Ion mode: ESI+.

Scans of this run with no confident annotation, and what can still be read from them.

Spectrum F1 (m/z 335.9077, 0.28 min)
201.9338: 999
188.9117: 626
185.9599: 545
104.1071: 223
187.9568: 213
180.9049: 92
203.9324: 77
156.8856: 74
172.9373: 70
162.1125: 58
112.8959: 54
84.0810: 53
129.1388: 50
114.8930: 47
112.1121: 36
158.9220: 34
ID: Likely inorganic or metal-containing ion.

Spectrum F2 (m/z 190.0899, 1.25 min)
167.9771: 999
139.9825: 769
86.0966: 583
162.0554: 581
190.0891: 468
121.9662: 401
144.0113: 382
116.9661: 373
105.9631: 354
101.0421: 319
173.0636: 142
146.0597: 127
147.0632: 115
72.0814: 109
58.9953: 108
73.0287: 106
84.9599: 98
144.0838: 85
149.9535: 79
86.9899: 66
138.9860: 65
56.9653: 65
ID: The ion is C8H16NO2S+. A better scan would help confirm this. Some main peaks are unassigned, so the spectrum may be mixed.

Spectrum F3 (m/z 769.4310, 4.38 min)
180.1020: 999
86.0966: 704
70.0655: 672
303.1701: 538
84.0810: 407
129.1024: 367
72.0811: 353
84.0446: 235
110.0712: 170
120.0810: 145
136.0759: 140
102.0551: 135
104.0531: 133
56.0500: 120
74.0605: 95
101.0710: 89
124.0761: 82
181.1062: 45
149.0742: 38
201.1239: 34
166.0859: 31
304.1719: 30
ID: Low-mass fragments fit 136.0759 C8H10NO+, 129.1024 C6H13N2O+, 124.0761 C7H10NO+, 120.0810 C8H10N+, 110.0712 C5H8N3+, 102.0551 C4H8NO2+, 101.0710 C4H9N2O+, 86.0966 C5H12N+, 84.0810 C5H10N+, 84.0446 C4H6NO+, 74.0605 C3H8NO+, 72.0811 C4H10N+, 70.0655 C4H8N+, 56.0500 C3H6N+. Possible markers: 110.0712 (histidine immonium), 86.0966 (leucine or isoleucine immonium), 84.0810 (lysine or pipecolate immonium).

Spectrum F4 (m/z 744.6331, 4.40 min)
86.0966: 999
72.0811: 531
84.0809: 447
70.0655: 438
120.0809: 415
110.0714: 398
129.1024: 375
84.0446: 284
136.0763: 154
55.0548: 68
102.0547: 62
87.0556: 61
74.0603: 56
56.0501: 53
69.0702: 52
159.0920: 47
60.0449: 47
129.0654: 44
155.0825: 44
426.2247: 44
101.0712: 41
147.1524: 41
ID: Low-mass fragments fit 136.0763 C8H10NO+, 129.1024 C6H13N2O+, 120.0809 C8H10N+, 110.0714 C5H8N3+, 102.0547 C4H8NO2+, 87.0556 C3H7N2O+, 86.0966 C5H12N+, 84.0809 C5H10N+, 84.0446 C4H6NO+, 74.0603 C3H8NO+, 72.0811 C4H10N+, 70.0655 C4H8N+, 69.0702 C5H9+, 56.0501 C3H6N+, 55.0548 C4H7+. Possible markers: 136.0763 (tyrosine immonium), 120.0809 (phenylalanine immonium), 110.0714 (histidine immonium).

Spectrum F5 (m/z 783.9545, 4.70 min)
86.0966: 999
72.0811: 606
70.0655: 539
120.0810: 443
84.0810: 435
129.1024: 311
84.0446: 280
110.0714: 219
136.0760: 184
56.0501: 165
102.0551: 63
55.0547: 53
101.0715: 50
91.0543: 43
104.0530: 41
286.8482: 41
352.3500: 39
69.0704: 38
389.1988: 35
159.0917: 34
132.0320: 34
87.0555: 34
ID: Low-mass fragments fit 136.0760 C8H10NO+, 129.1024 C6H13N2O+, 120.0810 C8H10N+, 110.0714 C5H8N3+, 102.0551 C4H8NO2+, 86.0966 C5H12N+, 84.0810 C5H10N+, 84.0446 C4H6NO+, 72.0811 C4H10N+, 70.0655 C4H8N+, 56.0501 C3H6N+, 55.0547 C4H7+. Possible markers: 136.0760 (tyrosine immonium), 120.0810 (phenylalanine immonium), 110.0714 (histidine immonium).

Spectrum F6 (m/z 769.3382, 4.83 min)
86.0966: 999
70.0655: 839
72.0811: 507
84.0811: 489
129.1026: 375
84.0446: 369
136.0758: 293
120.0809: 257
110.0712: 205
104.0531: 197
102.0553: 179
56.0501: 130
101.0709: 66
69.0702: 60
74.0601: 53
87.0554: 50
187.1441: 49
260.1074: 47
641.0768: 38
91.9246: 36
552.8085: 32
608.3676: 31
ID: Low-mass fragments fit 136.0758 C8H10NO+, 129.1026 C6H13N2O+, 120.0809 C8H10N+, 110.0712 C5H8N3+, 102.0553 C4H8NO2+, 101.0709 C4H9N2O+, 86.0966 C5H12N+, 84.0811 C5H10N+, 84.0446 C4H6NO+, 74.0601 C3H8NO+, 72.0811 C4H10N+, 70.0655 C4H8N+, 69.0702 C5H9+, 56.0501 C3H6N+. Possible markers: 136.0758 (tyrosine immonium), 120.0809 (phenylalanine immonium), 110.0712 (histidine immonium).

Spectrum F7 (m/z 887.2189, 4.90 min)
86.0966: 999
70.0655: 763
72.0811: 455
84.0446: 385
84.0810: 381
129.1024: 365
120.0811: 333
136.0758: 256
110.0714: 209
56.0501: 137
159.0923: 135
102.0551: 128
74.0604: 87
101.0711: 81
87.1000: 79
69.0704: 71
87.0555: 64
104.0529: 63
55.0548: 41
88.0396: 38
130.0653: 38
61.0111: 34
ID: Low-mass fragments fit 159.0923 C10H11N2+, 136.0758 C8H10NO+, 129.1024 C6H13N2O+, 120.0811 C8H10N+, 110.0714 C5H8N3+, 102.0551 C4H8NO2+, 101.0711 C4H9N2O+, 87.0555 C3H7N2O+, 86.0966 C5H12N+, 84.0810 C5H10N+, 84.0446 C4H6NO+, 74.0604 C3H8NO+, 72.0811 C4H10N+, 70.0655 C4H8N+, 69.0704 C5H9+, 56.0501 C3H6N+. Possible markers: 136.0758 (tyrosine immonium), 120.0811 (phenylalanine immonium), 110.0714 (histidine immonium).

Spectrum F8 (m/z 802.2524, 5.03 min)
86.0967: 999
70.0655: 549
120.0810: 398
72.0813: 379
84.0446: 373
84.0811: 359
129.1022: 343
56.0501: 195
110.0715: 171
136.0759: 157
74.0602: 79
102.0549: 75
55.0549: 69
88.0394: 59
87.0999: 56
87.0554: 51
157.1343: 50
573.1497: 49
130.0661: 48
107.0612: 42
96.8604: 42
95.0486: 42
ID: Low-mass fragments fit 136.0759 C8H10NO+, 129.1022 C6H13N2O+, 120.0810 C8H10N+, 110.0715 C5H8N3+, 102.0549 C4H8NO2+, 88.0394 C3H6NO2+, 87.0554 C3H7N2O+, 86.0967 C5H12N+, 84.0811 C5H10N+, 84.0446 C4H6NO+, 74.0602 C3H8NO+, 72.0813 C4H10N+, 70.0655 C4H8N+, 56.0501 C3H6N+, 55.0549 C4H7+. Possible markers: 136.0759 (tyrosine immonium), 120.0810 (phenylalanine immonium), 110.0715 (histidine immonium).
